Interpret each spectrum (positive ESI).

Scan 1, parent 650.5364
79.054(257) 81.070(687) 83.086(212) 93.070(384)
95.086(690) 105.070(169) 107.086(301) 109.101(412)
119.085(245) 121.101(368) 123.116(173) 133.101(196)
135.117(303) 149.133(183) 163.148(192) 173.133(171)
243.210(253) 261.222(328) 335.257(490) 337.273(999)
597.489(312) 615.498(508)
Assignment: Tentative composition C39H72NO6+. Retention time: 376 s.
Annotated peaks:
- 79.054 C6H7+
- 81.070 C6H9+
- 83.086 C6H11+
- 93.070 C7H9+
- 95.086 C7H11+
- 105.070 C8H9+
- 107.086 C8H11+
- 109.101 C8H13+
- 119.085 C9H11+
- 121.101 C9H13+
- 123.116 C9H15+
- 133.101 C10H13+
- 135.117 C10H15+
- 149.133 C11H17+
- 163.148 C12H19+
- 173.133 C13H17+
- 243.210 C18H27+
- 261.222 C18H29O+
- 335.257 C21H35O3+
- 337.273 C21H37O3+
- 597.489 C39H65O4+ (loss of 2 H2O + NH3)
- 615.498 C39H67O5+ (loss of H2O + NH3)

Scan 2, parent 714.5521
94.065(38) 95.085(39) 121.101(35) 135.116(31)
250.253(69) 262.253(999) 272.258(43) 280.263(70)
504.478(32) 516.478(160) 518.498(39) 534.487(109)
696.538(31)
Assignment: A weak lead: HexCer 34:2;O3, C40H75NO9, [M+H]+. Retention time: 377 s.
Annotated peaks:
- 250.253 C17H32N+
- 262.253 C18H32N+
- 272.258 C16H34NO2+
- 280.263 C18H34NO+
- 516.478 C34H62NO2+
- 534.487 C34H64NO3+

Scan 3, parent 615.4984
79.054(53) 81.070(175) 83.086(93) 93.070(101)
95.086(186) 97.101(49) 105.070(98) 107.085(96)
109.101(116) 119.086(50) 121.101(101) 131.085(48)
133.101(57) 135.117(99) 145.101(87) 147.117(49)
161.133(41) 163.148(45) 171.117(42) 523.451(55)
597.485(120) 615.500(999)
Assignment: Tentative composition C39H67O5+. Retention time: 378 s.
Annotated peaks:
- 79.054 C6H7+
- 81.070 C6H9+
- 83.086 C6H11+
- 93.070 C7H9+
- 95.086 C7H11+
- 97.101 C7H13+
- 105.070 C8H9+
- 107.085 C8H11+
- 109.101 C8H13+
- 119.086 C9H11+
- 121.101 C9H13+
- 131.085 C10H11+
- 133.101 C10H13+
- 135.117 C10H15+
- 145.101 C11H13+
- 147.117 C11H15+
- 161.133 C12H17+
- 163.148 C12H19+
- 171.117 C13H15+
- 523.451 C36H59O2+ (loss of C3H8O3)
- 597.485 C39H65O4+ (loss of H2O)
- 615.500 C39H67O5+ (precursor)

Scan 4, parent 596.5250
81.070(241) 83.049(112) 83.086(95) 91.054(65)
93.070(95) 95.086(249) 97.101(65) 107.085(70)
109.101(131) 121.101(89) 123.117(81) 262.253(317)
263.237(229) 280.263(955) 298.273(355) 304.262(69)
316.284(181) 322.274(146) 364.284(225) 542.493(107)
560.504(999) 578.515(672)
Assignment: A weak lead: Cer 36:2;O4, C36H69NO5, [M+H]+. Retention time: 379 s.
Annotated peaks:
- 81.070 C6H9+
- 83.049 C5H7O+
- 83.086 C6H11+
- 91.054 C7H7+
- 93.070 C7H9+
- 95.086 C7H11+
- 97.101 C7H13+
- 107.085 C8H11+
- 109.101 C8H13+
- 121.101 C9H13+
- 123.117 C9H15+
- 262.253 C18H32N+
- 263.237 C18H31O+
- 280.263 C18H34NO+
- 298.273 C18H36NO2+
- 304.262 C20H34NO+
- 316.284 C18H38NO3+
- 322.274 C20H36NO2+
- 542.493 C36H64NO2+ (loss of 3 H2O)
- 560.504 C36H66NO3+ (loss of 2 H2O)
- 578.515 C36H68NO4+ (loss of H2O)

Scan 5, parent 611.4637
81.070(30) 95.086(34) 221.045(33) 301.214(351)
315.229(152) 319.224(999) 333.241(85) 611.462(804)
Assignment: Ion C37H64NaO5+, likely [M+Na]+ of C37H64O5; structure open. Retention time: 382 s.
Annotated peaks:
- 301.214 C18H30NaO2+
- 315.229 C19H32NaO2+
- 319.224 C18H32NaO3+
- 333.241 C19H34NaO3+
- 611.462 C37H64NaO5+ (precursor)

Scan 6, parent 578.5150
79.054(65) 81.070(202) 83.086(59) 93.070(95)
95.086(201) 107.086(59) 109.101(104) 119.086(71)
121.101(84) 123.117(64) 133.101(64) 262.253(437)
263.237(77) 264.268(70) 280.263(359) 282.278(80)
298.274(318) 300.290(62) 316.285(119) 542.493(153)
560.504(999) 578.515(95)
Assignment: Ion C36H68NO4+, likely [M+H]+ of C36H67NO4; structure open. Retention time: 383 s.
Annotated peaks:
- 79.054 C6H7+
- 81.070 C6H9+
- 83.086 C6H11+
- 93.070 C7H9+
- 95.086 C7H11+
- 107.086 C8H11+
- 109.101 C8H13+
- 119.086 C9H11+
- 121.101 C9H13+
- 123.117 C9H15+
- 133.101 C10H13+
- 262.253 C18H32N+
- 263.237 C18H31O+
- 264.268 C18H34N+
- 280.263 C18H34NO+
- 282.278 C18H36NO+
- 298.274 C18H36NO2+
- 300.290 C18H38NO2+
- 316.285 C18H38NO3+
- 542.493 C36H64NO2+ (loss of 2 H2O)
- 560.504 C36H66NO3+ (loss of H2O)
- 578.515 C36H68NO4+ (precursor)

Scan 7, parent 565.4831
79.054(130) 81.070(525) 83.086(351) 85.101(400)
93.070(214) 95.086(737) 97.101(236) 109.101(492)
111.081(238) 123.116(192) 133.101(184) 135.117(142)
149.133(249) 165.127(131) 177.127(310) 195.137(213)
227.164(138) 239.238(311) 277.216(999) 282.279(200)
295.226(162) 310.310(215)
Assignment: Formula candidates: C35H65O5+ (score 0.88, explains 92%). Under C35H65O5+: peaks explained: 295.226 C18H31O3+, 277.216 C18H29O2+, 239.238 C16H31O+, 227.164 C13H23O3+, 195.137 C12H19O2+, 177.127 C12H17O+, 165.127 C11H17O+, 149.133 C11H17+, 135.117 C10H15+, 133.101 C10H13+, 123.116 C9H15+, 111.081 C7H11O+, 109.101 C8H13+, 97.101 C7H13+, 95.086 C7H11+, 93.070 C7H9+, 85.101 C6H13+, 83.086 C6H11+, 81.070 C6H9+, 79.054 C6H7+. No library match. Retention time: 387 s.

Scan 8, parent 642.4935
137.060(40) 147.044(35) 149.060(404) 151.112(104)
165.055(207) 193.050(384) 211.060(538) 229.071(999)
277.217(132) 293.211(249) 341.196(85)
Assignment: Tentative composition C36H68NO8+. Retention time: 388 s.
Structure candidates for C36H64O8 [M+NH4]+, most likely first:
- CC(C)CCCCCCCCCCOC(=O)C1CC(C(=O)O)C(C(=O)O)CC1C(=O)OCCCCCCCCCCC(C)C 0.11
- something else 0.89
Annotated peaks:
- 137.060 C8H9O2+
- 149.060 C9H9O2+
- 151.112 C10H15O+
- 165.055 C9H9O3+
- 193.050 C10H9O4+
- 211.060 C10H11O5+
- 229.071 C10H13O6+
- 277.217 C18H29O2+
- 293.211 C18H29O3+
- 341.196 C18H29O6+

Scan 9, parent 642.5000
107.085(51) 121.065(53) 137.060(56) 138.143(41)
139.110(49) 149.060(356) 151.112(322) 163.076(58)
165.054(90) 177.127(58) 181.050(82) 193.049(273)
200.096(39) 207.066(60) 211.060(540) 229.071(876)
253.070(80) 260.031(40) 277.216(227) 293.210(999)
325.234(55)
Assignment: Small ions: 137.060 C8H9O2+, 121.065 C8H9O+, 107.085 C8H11+. No confident formula. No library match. Retention time: 388 s.

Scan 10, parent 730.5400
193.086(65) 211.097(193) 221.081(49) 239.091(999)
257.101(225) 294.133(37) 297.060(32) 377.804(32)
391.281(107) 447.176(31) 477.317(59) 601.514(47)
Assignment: Tentative composition C40H77NO8P+. Likely class: Glycerophospholipids. This scan alone may not settle the call. Retention time: 389 s.
Annotated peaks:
- 193.086 C11H13O3+
- 211.097 C11H15O4+
- 221.081 C12H13O4+
- 239.091 C12H15O5+

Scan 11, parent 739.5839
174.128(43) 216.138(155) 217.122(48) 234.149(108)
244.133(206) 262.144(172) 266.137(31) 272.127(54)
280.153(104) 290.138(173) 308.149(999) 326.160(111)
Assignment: Formula candidates: C42H79N2O8+ (score 0.34, explains 100%). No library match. Retention time: 393 s.

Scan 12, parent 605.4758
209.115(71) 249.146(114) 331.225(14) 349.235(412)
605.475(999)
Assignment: Tentative composition C35H66NaO6+. Retention time: 398 s.
Annotated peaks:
- 209.115 C10H18NaO3+
- 249.146 C13H22NaO3+
- 349.235 C19H34NaO4+
- 605.475 C35H66NaO6+ (precursor)

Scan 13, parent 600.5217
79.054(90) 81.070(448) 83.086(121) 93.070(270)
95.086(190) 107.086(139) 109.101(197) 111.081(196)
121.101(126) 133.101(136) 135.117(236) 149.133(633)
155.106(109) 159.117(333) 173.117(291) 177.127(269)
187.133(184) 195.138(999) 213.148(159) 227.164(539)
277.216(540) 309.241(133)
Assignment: Tentative composition C35H70NO6+. Retention time: 398 s.
Annotated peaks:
- 79.054 C6H7+
- 81.070 C6H9+
- 83.086 C6H11+
- 93.070 C7H9+
- 95.086 C7H11+
- 107.086 C8H11+
- 109.101 C8H13+
- 111.081 C7H11O+
- 121.101 C9H13+
- 133.101 C10H13+
- 135.117 C10H15+
- 149.133 C11H17+
- 155.106 C9H15O2+
- 159.117 C12H15+
- 173.117 C9H17O3+
- 177.127 C12H17O+
- 187.133 C10H19O3+
- 195.138 C12H19O2+
- 213.148 C12H21O3+
- 227.164 C13H23O3+
- 277.216 C18H29O2+
- 309.241 C19H33O3+

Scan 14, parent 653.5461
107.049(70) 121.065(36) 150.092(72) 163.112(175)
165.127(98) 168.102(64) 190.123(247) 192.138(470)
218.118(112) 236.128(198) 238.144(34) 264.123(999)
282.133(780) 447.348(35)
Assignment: Small ions: 163.112 C11H15O+, 150.092 C9H12NO+, 107.049 C7H7O+. Formula candidates: C38H73N2O6+ (score 0.38, explains 96%). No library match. Retention time: 399 s.

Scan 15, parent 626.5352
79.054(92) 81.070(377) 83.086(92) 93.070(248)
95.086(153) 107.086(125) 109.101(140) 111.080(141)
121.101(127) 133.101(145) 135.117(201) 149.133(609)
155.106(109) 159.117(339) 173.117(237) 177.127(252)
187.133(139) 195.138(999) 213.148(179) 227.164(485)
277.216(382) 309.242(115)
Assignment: Ion C37H72NO6+, likely [M+NH4]+ of C37H68O6; structure open. Retention time: 400 s.
Annotated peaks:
- 79.054 C6H7+
- 81.070 C6H9+
- 83.086 C6H11+
- 93.070 C7H9+
- 95.086 C7H11+
- 107.086 C8H11+
- 109.101 C8H13+
- 111.080 C7H11O+
- 121.101 C9H13+
- 133.101 C10H13+
- 135.117 C10H15+
- 149.133 C11H17+
- 155.106 C9H15O2+
- 159.117 C12H15+
- 173.117 C9H17O3+
- 177.127 C12H17O+
- 187.133 C10H19O3+
- 195.138 C12H19O2+
- 213.148 C12H21O3+
- 227.164 C13H23O3+
- 277.216 C18H29O2+
- 309.242 C19H33O3+

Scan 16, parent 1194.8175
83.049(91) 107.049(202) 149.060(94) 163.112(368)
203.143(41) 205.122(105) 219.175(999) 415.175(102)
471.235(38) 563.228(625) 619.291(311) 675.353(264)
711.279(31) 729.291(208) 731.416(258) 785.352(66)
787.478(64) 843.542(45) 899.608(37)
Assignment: [M+NH4]+ of C73H108O12, probably Antioxidant 1010, CC(C)(C)c1cc(CCC(=O)OCC(COC(=O)CCc2cc(C(C)(C)C)c(O)c(C(C)(C)C)c2)(COC(=O)CCc2cc(C(C)(C)C)c(O)c(C(C)(C)C)c2)COC(=O)CCc2cc(C(C)(C)C)c(O)c(C(C)(C)C)c2)cc(C(C)(C)C)c1O. Retention time: 401 s.
Structure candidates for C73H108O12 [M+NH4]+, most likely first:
- Antioxidant 1010, CC(C)(C)c1cc(CCC(=O)OCC(COC(=O)CCc2cc(C(C)(C)C)c(O)c(C(C)(C)C)c2)(COC(=O)CCc2cc(C(C)(C)C)c(O)c(C(C)(C)C)c2)COC(=O)CCc2cc(C(C)(C)C)c(O)c(C(C)(C)C)c2)cc(C(C)(C)C)c1O 0.85
- something else 0.15
Annotated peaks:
- 83.049 C5H7O+
- 107.049 C7H7O+ hydroxybenzyl
- 149.060 C9H9O2+
- 163.112 C11H15O+
- 203.143 C14H19O+
- 205.122 C13H17O2+
- 219.175 C15H23O+ (piece *Cc1cc(C(C)(C)C)c(O)c(C(C)(C)C)c1)
- 415.175 C23H27O7+
- 675.353 C40H51O9+
- 729.291 C41H45O12+
- 731.416 C44H59O9+
- 785.352 C45H53O12+
- 787.478 C48H67O9+
- 843.542 C52H75O9+

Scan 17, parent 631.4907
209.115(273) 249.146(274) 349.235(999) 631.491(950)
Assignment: Tentative composition C37H68NaO6+. Retention time: 401 s.
Annotated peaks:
- 209.115 C10H18NaO3+
- 249.146 C13H22NaO3+
- 349.235 C19H34NaO4+
- 631.491 C37H68NaO6+ (precursor)

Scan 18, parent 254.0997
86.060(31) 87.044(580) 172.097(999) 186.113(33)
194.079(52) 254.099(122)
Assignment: Tentatively 2-[acetyl(2-acetyloxyethyl)amino]ethyl acetate, CC(=O)OCCN(CCOC(C)=O)C(C)=O (C10H17NO5, [M+Na]+). Likely class: Carboxylic acids and derivatives. Retention time: 402 s.
Structure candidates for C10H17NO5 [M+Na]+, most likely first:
- 2-[acetyl(2-acetyloxyethyl)amino]ethyl acetate, CC(=O)OCCN(CCOC(C)=O)C(C)=O 0.65
- something else 0.35
Annotated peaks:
- 87.044 C4H7O2+
- 172.097 C8H14NO3+ (loss of C2H3NaO2)
- 194.079 C8H13NNaO3+ (loss of C2H4O2)
- 254.099 C10H17NNaO5+ (precursor)

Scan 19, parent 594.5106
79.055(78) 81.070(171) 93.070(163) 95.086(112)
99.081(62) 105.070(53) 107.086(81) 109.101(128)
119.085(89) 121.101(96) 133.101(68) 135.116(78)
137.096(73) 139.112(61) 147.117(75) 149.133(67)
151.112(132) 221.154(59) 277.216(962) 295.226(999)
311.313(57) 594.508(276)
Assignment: Ion C36H68NO5+, likely [M+NH4]+ of C36H64O5; structure open. Retention time: 403 s.
Annotated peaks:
- 79.055 C6H7+
- 81.070 C6H9+
- 93.070 C7H9+
- 95.086 C7H11+
- 99.081 C6H11O+
- 105.070 C8H9+
- 107.086 C8H11+
- 109.101 C8H13+
- 119.085 C9H11+
- 121.101 C9H13+
- 133.101 C10H13+
- 135.116 C10H15+
- 137.096 C9H13O+
- 139.112 C9H15O+
- 147.117 C11H15+
- 149.133 C11H17+
- 151.112 C10H15O+
- 221.154 C14H21O2+
- 277.216 C18H29O2+
- 295.226 C18H31O3+
- 594.508 C36H68NO5+ (precursor)

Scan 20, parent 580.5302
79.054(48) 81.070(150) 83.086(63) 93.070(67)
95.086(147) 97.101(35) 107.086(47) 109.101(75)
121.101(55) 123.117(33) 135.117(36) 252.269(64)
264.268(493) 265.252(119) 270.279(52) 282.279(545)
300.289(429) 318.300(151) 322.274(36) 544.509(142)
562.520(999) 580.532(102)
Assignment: A weak lead: Cer 36:2;O3, C36H69NO4, [M+H]+. Retention time: 404 s.
Annotated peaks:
- 79.054 C6H7+
- 81.070 C6H9+
- 83.086 C6H11+
- 93.070 C7H9+
- 95.086 C7H11+
- 107.086 C8H11+
- 109.101 C8H13+
- 121.101 C9H13+
- 252.269 C17H34N+
- 264.268 C18H34N+
- 265.252 C18H33O+
- 270.279 C17H36NO+
- 282.279 C18H36NO+
- 300.289 C18H38NO2+
- 318.300 C18H40NO3+
- 544.509 C36H66NO2+ (loss of 2 H2O)
- 562.520 C36H68NO3+ (loss of H2O)
- 580.532 C36H70NO4+ (precursor)

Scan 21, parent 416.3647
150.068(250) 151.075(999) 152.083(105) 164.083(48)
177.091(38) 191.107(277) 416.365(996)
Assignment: Formula candidates: C24H51NO2P+ (score 0.18, explains 97%). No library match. Retention time: 404 s.

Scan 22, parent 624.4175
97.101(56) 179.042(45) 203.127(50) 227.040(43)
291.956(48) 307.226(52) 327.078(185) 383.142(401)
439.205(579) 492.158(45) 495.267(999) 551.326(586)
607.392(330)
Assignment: Tentative composition C38H59NO4P+. Retention time: 405 s.
Structure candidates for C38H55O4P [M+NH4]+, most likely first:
- CC(C)(C)c1ccc(OP(=O)(Oc2ccc(C(C)(C)C)cc2C(C)(C)C)Oc2ccc(C(C)(C)C)cc2C(C)(C)C)cc1 (in silico) 0.17
- something else 0.83
Annotated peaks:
- 97.101 C7H13+
- 327.078 C18H16O4P+
- 383.142 C22H24O4P+
- 439.205 C26H32O4P+
- 495.267 C30H40O4P+
- 551.326 C34H48O4P+ (loss of C4H11N)
- 607.392 C38H56O4P+ (loss of NH3)

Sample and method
Organism or sample type: Zea mays, Bacillus subtilis
MS platform: Q-Exactive
Preparation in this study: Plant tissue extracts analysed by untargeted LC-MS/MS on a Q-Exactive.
Sample: time: time point T4; material: seed
Project: Corn Time Laps II
